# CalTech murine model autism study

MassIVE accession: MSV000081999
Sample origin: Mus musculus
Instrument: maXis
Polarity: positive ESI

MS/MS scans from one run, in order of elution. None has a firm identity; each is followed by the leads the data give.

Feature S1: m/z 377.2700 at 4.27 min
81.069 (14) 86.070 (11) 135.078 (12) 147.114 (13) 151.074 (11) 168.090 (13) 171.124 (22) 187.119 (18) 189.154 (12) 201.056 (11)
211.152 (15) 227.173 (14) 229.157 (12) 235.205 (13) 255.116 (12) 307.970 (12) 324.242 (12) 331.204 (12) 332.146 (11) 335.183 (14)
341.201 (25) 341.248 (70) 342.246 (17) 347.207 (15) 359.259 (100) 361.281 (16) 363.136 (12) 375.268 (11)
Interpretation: Precursor loses H2O to 359.259, 2 H2O to 341.248. Fragments with one fitting formula: 81.069 C6H9+.

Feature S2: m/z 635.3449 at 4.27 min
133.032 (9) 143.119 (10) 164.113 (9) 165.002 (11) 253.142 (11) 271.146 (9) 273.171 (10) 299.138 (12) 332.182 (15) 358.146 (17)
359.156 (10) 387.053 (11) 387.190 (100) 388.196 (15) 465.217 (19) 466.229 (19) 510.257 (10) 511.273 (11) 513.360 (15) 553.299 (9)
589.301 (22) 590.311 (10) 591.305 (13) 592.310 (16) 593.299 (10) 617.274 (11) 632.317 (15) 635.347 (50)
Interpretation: Precursor loses C3H6 to 593.299, C2H6O to 589.301.

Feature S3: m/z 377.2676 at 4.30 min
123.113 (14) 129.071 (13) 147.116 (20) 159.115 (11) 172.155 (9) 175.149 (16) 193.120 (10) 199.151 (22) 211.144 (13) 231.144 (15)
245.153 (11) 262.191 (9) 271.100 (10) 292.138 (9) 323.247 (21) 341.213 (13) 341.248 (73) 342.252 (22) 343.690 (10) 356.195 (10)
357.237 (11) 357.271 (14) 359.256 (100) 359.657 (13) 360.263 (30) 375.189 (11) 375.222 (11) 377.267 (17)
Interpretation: Tentative composition C23H37O4+.

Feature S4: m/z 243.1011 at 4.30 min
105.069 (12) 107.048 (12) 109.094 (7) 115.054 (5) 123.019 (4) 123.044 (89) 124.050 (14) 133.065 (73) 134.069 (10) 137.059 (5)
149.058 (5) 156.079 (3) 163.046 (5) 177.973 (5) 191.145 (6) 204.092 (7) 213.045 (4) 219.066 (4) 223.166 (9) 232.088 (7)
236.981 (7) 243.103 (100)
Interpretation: Tentative formulas, best first: C15H15O3+, score 0.82. Under C15H15O3+: peaks explained: 137.059 C8H9O2+, 133.065 C9H9O+, 123.044 C7H7O2+, 115.054 C9H7+, 107.048 C7H7O+, 105.069 C8H9+. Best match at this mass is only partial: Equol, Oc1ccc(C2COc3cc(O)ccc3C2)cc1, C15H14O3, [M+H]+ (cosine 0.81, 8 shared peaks).

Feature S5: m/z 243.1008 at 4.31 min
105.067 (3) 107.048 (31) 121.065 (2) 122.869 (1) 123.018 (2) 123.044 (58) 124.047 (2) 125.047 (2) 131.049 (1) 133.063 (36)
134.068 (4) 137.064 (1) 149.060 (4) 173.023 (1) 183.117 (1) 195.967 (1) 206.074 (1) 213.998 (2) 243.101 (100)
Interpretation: C15H15O3+; most likely C15H14O3 as [M+H]+. No structure assigned. A better scan would help confirm this. Estimated probability 0.82.
Chance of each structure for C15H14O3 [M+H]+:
Equol, Oc1ccc(C2COc3cc(O)ccc3C2)cc1 (0.23)
3-(3-hydroxyphenyl)-3,4-dihydro-2H-1-benzopyran-7-ol, Oc1cccc(C2COc3cc(O)ccc3C2)c1 (0.13)
7,4'-Dihydroxyflavan, Oc1ccc(C2CCc3ccc(O)cc3O2)cc1 (0.03)
none of these (0.61)
Peaks:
243.101 C15H15O3+ precursor
149.060 C9H9O2+ (C6H6O lost)
123.044 C7H7O2+
107.048 C7H7O+

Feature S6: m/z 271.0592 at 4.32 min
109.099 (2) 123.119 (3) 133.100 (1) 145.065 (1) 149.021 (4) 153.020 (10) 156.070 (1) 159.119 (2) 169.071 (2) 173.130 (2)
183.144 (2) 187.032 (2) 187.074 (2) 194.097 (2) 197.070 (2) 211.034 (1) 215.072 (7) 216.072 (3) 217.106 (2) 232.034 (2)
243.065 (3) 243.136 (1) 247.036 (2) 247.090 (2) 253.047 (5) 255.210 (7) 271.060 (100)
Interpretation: The ion is C15H11O5+.

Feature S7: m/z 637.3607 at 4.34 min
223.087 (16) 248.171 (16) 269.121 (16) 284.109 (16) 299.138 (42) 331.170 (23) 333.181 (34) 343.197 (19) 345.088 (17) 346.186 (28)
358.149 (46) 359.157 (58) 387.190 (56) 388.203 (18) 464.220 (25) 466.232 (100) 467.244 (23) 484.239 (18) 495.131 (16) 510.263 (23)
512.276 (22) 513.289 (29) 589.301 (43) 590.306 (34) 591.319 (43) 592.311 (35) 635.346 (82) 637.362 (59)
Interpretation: Precursor loses C2H6O to 591.319.

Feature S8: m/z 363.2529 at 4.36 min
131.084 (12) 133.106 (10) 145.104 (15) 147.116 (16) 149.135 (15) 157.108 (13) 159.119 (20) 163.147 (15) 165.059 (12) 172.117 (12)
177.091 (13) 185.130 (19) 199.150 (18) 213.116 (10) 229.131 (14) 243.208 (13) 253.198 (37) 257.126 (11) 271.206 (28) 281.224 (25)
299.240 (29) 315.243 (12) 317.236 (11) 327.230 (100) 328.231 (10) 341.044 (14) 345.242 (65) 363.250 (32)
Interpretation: The ion is C22H35O4+.

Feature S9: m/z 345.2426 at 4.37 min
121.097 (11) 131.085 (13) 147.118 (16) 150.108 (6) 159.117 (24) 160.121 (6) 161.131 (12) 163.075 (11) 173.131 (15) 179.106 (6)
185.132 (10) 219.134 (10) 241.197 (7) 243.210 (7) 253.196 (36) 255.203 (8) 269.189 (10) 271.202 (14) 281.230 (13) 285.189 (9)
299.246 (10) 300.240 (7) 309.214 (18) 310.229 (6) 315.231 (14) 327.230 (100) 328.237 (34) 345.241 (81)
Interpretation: The ion is C22H33O3+. A better scan would help confirm this.

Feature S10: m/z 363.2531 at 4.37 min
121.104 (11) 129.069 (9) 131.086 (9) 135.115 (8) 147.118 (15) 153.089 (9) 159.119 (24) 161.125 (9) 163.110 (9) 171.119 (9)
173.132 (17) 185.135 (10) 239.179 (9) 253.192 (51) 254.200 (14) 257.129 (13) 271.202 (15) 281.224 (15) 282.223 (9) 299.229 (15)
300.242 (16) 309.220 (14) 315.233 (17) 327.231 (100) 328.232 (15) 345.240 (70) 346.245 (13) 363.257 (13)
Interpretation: The ion is C22H35O4+. A better scan would help confirm this.

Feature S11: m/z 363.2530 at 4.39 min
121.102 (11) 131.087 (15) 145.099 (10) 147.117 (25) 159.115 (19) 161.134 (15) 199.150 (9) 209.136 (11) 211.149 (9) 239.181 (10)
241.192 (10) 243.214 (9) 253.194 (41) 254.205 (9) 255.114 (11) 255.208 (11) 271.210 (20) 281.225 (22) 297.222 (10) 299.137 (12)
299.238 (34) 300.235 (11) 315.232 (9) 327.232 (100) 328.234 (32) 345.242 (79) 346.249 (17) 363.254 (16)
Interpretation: The ion is C22H35O4+. A better scan would help confirm this. Estimated probability 0.96.
Peaks:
363.254 C22H35O4+ precursor
346.249 C22H34O3+•
345.242 C22H33O3+ (H2O lost)
327.232 C22H31O2+ (2 H2O lost)
315.232 C21H31O2+ (CH4O2 lost)
281.225 C21H29+ (CH6O4 lost)
253.194 C19H25+
147.117 C11H15+

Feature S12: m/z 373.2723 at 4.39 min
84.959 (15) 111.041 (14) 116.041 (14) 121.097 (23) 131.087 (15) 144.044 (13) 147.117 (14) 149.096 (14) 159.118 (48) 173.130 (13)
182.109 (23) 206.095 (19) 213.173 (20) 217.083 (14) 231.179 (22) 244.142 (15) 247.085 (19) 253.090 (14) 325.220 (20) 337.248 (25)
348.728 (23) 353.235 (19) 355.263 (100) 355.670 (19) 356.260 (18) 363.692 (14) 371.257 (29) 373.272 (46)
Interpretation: Tentative composition C24H37O3+. Some main peaks are unassigned, so the spectrum may be mixed.

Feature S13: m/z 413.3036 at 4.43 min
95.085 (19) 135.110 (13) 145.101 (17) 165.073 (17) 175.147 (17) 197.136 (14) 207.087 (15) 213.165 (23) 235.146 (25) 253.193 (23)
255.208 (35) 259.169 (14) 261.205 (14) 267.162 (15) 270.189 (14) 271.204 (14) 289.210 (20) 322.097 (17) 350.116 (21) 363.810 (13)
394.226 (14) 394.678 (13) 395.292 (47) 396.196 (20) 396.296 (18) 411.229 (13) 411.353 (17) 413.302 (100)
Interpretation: Tentative composition C27H41O3+. Some main peaks are unassigned, so the spectrum may be mixed.

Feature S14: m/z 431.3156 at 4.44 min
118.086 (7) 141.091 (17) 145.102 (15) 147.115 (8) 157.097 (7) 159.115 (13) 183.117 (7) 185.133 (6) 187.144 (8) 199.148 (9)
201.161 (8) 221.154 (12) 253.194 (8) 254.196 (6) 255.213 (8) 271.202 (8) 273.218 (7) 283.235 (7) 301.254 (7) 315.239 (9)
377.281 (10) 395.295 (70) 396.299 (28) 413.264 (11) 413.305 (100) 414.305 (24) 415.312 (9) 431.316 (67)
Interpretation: The ion is C27H43O4+. A better scan would help confirm this. Estimated probability 0.98.
Peaks:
431.316 C27H43O4+ precursor
413.305 C27H41O3+ (H2O lost)
253.194 C19H25+
221.154 C14H21O2+
199.148 C15H19+
159.115 C12H15+
145.102 C11H13+
141.091 C8H13O2+

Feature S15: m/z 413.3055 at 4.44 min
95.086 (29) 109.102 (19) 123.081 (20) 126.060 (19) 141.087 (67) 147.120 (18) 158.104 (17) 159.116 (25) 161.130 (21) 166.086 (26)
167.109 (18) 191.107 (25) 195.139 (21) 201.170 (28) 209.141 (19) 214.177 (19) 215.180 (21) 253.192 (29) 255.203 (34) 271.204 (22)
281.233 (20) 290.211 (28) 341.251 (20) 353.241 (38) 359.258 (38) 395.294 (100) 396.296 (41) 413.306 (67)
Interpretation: The ion is C27H41O3+. A better scan would help confirm this. Some main peaks are unassigned, so the spectrum may be mixed.

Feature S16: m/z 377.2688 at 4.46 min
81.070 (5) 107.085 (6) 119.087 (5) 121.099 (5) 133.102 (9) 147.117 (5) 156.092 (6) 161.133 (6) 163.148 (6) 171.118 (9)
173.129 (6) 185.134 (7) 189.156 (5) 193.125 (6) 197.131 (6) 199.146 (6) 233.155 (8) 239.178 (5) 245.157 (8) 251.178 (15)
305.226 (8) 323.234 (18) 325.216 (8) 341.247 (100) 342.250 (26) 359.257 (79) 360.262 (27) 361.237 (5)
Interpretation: C23H37O4+; most likely C23H36O4 as [M+H]+. No structure assigned. Estimated probability 0.77.
Peaks:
361.237 C22H33O4+ (CH4 lost)
359.257 C23H35O3+ (H2O lost)
341.247 C23H33O2+ (2 H2O lost)
325.216 C22H29O2+ (CH8O2 lost)
305.226 C23H29+ (H8O4 lost)
163.148 C12H19+
161.133 C12H17+
147.117 C11H15+
133.102 C10H13+
107.085 C8H11+
81.070 C6H9+

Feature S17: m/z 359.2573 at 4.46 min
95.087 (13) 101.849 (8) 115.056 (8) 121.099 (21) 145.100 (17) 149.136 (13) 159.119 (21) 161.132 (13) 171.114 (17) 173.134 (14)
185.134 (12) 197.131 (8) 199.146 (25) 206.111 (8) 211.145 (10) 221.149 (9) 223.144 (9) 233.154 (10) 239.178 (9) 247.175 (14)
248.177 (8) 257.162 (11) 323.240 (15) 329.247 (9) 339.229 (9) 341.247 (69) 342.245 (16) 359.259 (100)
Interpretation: The ion is C23H35O3+.

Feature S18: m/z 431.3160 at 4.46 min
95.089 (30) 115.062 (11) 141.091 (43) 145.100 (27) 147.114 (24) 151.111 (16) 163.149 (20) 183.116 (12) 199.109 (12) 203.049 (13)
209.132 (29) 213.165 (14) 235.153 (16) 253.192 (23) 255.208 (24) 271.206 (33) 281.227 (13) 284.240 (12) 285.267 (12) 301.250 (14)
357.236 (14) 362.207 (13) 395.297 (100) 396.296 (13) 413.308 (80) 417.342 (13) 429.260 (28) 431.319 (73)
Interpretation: Fragments with one fitting formula: 151.111 C10H15O+, 141.091 C8H13O2+.

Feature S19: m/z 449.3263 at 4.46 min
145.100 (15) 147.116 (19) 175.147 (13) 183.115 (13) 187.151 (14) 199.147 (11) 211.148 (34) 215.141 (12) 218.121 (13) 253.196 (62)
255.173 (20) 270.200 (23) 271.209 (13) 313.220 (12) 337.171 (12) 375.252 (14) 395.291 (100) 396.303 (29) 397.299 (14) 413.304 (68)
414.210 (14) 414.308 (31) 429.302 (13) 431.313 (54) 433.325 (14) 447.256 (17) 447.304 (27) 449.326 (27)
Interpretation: Tentative composition C27H45O5+.
